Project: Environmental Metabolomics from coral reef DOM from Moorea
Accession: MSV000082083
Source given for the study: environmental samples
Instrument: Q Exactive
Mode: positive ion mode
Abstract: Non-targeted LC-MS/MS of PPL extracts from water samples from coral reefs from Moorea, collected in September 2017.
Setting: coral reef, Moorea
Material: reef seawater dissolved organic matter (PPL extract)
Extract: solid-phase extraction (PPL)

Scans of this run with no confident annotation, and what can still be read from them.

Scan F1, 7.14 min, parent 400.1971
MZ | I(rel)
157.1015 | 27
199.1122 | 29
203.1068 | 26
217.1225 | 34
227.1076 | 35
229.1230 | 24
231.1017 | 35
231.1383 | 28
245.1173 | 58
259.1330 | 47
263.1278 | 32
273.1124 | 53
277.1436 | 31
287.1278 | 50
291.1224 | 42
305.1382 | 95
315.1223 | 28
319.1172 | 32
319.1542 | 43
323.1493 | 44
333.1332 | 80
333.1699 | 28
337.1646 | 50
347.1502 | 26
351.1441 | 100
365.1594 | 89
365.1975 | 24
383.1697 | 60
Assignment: Low-mass fragments fit 157.1015 C12H13+.

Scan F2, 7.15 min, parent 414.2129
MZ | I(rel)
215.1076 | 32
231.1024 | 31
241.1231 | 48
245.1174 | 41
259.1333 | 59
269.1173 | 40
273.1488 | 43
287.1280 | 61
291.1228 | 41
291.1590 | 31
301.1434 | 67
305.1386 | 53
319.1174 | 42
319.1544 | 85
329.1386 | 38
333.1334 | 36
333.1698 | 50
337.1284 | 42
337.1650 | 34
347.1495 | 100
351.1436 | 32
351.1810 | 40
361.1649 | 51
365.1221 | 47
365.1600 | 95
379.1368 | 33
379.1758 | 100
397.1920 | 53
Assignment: No confident match or formula.

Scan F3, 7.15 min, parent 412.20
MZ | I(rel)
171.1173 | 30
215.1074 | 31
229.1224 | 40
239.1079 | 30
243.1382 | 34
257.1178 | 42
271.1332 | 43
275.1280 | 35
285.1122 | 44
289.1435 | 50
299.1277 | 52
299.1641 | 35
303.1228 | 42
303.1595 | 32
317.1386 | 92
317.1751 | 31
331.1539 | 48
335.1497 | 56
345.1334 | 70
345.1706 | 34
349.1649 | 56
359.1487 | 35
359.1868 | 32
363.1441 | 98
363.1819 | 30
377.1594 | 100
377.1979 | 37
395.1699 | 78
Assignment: Low-mass fragments fit 171.1173 C13H15+.

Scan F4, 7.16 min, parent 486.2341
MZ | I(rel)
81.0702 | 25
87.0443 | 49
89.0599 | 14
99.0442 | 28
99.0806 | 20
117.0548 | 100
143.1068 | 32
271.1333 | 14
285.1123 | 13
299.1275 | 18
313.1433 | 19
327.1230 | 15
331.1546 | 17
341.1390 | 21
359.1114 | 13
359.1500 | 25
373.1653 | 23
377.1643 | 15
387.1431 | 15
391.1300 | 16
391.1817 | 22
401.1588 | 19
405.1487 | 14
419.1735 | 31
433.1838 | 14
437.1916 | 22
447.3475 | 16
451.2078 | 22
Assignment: Low-mass fragments fit 143.1068 C8H15O2+, 117.0548 C5H9O3+, 99.0806 C6H11O+, 99.0442 C5H7O2+, 89.0599 C4H9O2+, 87.0443 C4H7O2+, 81.0702 C6H9+.

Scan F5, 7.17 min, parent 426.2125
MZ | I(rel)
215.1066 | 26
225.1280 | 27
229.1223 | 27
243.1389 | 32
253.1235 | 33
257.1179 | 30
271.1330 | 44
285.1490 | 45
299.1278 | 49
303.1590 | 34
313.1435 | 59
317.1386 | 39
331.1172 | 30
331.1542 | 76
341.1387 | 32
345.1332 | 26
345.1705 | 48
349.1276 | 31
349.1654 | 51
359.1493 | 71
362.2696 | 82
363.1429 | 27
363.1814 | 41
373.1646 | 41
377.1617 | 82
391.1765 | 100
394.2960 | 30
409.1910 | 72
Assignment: Unknown.

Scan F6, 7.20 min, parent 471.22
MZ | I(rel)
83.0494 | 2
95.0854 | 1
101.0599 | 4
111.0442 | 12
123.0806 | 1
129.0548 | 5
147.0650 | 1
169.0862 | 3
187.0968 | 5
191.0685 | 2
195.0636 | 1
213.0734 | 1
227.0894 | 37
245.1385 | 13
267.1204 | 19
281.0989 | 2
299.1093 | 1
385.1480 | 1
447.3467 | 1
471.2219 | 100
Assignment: Low-mass fragments fit 129.0548 C6H9O3+, 111.0442 C6H7O2+, 101.0599 C5H9O2+, 83.0494 C5H7O+.

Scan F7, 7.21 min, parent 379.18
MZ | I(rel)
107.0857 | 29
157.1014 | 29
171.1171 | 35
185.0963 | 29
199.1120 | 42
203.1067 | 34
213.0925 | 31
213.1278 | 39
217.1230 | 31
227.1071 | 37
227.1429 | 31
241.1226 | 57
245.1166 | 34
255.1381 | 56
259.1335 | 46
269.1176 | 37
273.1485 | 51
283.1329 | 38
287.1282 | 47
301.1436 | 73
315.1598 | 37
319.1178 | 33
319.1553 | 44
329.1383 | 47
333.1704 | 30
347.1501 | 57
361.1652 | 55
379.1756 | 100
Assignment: Likely calcium adduct ion: CaC16H34NO4Cl+.

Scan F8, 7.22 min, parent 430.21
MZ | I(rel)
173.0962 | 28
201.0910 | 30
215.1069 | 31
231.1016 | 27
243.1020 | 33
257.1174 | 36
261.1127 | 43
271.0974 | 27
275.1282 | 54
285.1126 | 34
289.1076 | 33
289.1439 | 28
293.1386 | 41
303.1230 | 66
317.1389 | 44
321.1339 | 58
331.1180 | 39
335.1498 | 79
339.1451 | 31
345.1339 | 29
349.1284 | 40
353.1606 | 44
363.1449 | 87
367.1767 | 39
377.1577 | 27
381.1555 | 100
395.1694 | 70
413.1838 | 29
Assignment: Not annotated.
